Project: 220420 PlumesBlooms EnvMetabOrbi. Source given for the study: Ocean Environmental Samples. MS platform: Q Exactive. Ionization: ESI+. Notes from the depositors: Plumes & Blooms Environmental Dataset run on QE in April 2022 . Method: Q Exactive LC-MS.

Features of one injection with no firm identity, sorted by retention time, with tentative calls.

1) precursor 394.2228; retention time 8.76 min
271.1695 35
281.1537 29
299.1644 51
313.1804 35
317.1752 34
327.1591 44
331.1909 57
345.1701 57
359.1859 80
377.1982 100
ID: Assigned ions: 359.1859 C21H27O5+, 331.1909 C20H27O4+. Ion C21H32NO6+, likely [M+NH4]+ of C21H28O6; structure open. (p = 0.98)

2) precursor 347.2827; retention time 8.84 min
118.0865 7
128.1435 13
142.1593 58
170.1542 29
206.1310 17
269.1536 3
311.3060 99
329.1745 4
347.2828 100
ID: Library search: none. No formula scored well. Precursor loses HCl to 311.3060. By mass alone: 170.1542 C10H20NO+, 142.1593 C9H20N+, 128.1435 C8H18N+, 118.0865 C5H12NO2+.

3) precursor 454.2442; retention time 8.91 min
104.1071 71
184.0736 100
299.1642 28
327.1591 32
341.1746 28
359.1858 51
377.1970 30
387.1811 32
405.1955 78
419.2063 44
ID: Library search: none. No formula scored well. Precursor loses H2O + NH3 to 419.2063. By mass alone: 104.1071 C5H14NO+. Possible markers: 104.1071 (choline).
